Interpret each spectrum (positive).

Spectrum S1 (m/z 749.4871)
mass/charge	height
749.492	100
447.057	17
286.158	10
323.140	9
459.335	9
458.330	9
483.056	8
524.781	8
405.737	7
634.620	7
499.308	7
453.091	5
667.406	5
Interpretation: Ion formula probably C40H66N6NaO6+. This ion alone may not settle the call. Retention time: 7.0 min.

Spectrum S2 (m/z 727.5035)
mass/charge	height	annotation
252.195	100	C15H26NO2+
365.280	78
549.402	41
224.199	20	C14H26NO+
264.168	17
253.198	16
366.285	16
710.486	14	C40H64N5O6+
550.401	12
179.119	12	C10H15N2O+
449.071	11
226.142	10
366.244	9	C24H32NO2+
220.102	8	C6H14N5O4+
139.112	8	C9H15O+
485.027	8
687.733	8
190.082	7	C6H12N3O4+
367.287	6
454.193	6
265.167	6
188.045	6
180.123	5
Interpretation: Likely formula C40H66N6O6 ([M+H]+, ion C40H67N6O6+). Confidence 0.78. Retention time: 7.2 min.
Structure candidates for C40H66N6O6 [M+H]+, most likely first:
- Almiramide C, C=CCCCCC(C)C(=O)N(C)C(C(=O)N(C)C(C(=O)NC(C(=O)N(C)C(C)C(=O)N(C)C(Cc1ccccc1)C(N)=O)C(C)C)C(C)C)C(C)C, p=0.48
- not listed, p=0.52

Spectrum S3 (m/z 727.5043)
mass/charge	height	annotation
252.195	100
549.400	57
365.280	51
224.202	35	C14H26NO+
710.481	29	C40H64N5O6+
264.172	25
366.282	17
253.195	12
447.066	11
711.491	11
266.177	10	C15H24NO3+
464.335	10
550.409	10
225.207	9
115.137	8
134.104	8
250.175	7	C10H24N3O4+
725.227	7
265.168	7
179.125	7
269.144	5	C8H21N4O6+
449.060	5
483.039	5
Interpretation: Likely formula C40H66N6O6 ([M+H]+, ion C40H67N6O6+). Confidence 0.78. Retention time: 7.1 min.
Structure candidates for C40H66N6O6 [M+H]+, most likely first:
- Almiramide C, C=CCCCCC(C)C(=O)N(C)C(C(=O)N(C)C(C(=O)NC(C(=O)N(C)C(C)C(=O)N(C)C(Cc1ccccc1)C(N)=O)C(C)C)C(C)C)C(C)C, p=0.48
- not listed, p=0.52

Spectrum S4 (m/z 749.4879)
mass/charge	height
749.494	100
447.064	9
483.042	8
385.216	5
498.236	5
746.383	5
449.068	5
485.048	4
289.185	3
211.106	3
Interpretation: Composition C40H66N6NaO6+; not identified further. This ion alone may not settle the call. Retention time: 7.1 min.

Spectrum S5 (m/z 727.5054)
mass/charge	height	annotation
252.195	100	C15H26NO2+
365.278	83
549.396	58
253.197	35
264.166	31	C9H22N5O4+
366.281	29
224.198	24
550.401	18
219.093	10	C15H11N2+
710.477	10	C40H64N5O6+
188.075	9
449.081	9
383.236	8
225.216	7
190.085	7
494.841	7
239.108	7
301.123	7
314.077	7	C15H12N3O5+
263.126	6
313.273	5
383.740	5
551.398	5
168.099	5	C4H14N3O4+
134.093	5
711.494	5
561.780	5
Interpretation: Likely formula C40H66N6O6 ([M+H]+, ion C40H67N6O6+). Class: Carboxylic acids and derivatives. Confidence 0.78. Retention time: 7.1 min.
Structure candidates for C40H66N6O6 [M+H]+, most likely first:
- Almiramide C, C=CCCCCC(C)C(=O)N(C)C(C(=O)N(C)C(C(=O)NC(C(=O)N(C)C(C)C(=O)N(C)C(Cc1ccccc1)C(N)=O)C(C)C)C(C)C)C(C)C, p=0.48
- not listed, p=0.52

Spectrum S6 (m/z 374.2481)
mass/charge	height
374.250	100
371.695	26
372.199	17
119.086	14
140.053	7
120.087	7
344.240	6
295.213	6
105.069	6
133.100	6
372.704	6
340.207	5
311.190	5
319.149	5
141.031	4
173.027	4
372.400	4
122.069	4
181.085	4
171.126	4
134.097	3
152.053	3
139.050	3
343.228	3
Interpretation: Composition C23H36NOS+; not identified further. A better scan would help confirm this. Retention time: 6.2 min.

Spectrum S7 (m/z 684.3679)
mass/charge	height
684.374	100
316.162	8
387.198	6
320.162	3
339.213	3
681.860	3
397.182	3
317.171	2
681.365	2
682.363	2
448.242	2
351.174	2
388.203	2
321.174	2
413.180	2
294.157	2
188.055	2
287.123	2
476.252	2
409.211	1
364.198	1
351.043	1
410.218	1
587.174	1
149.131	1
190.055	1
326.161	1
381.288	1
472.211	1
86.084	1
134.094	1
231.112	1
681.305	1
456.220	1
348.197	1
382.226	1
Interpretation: Tentatively Dragomabin, C#CCCCCC(C)C(=O)N(C)C(Cc1ccccc1)C(=O)NC(C)C(=O)N(C)C(C)C(=O)N(C)C(Cc1ccc(OC)cc1)C(N)=O or a related isomer (C37H51N5O6, [M+Na]+). Confidence 0.68. Retention time: 4.9 min.
Structure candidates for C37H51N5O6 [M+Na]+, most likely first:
- Dragomabin, C#CCCCCC(C)C(=O)N(C)C(Cc1ccccc1)C(=O)NC(C)C(=O)N(C)C(C)C(=O)N(C)C(Cc1ccc(OC)cc1)C(N)=O, p=0.68
- not listed, p=0.32

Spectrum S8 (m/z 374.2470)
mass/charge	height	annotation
374.251	100	C23H36NOS+ (precursor)
250.183	13
342.223	13	C22H32NS+
166.068	8	C9H12NS+
152.052	6	C8H10NS+
145.101	6	C11H13+
222.183	6	C14H24NO+
140.052	6	C7H10NS+
155.083	6
133.099	6	C10H13+
372.195	6
119.087	5	C9H11+
261.162	5
343.862	5
97.008	4
124.834	4
372.688	4
334.191	4
371.689	4
180.084	4	C10H14NS+
159.120	4	C9H19S+
99.025	3	C5H7S+
118.069	3	C5H12NS+
148.113	3	C10H14N+
178.067	3
131.081	3
235.103	3
343.227	3
Interpretation: Likely formula C23H35NOS ([M+H]+, ion C23H36NOS+). Confidence 0.89. Retention time: 5.8 min.
Structure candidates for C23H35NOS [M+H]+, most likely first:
- Curacin A, C=CCC(CCC(C)=CC=CCCC=CC1CSC(C2CC2C)=N1)OC, p=0.47
- not listed, p=0.53

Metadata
Species: Cyanobacteria
Instrument: maXis
Study design: A crude extract library of field-collected marine cyanobacteria from Panama and the Red Sea, profiled by LC-MS/MS for natural product discovery. Each run is a different field collection, with no designed comparison between groups.
Preparation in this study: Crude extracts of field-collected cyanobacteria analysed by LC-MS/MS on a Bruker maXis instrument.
Material: field-collected marine cyanobacteria crude extract
Method: maXis LC-MS/MS
Title: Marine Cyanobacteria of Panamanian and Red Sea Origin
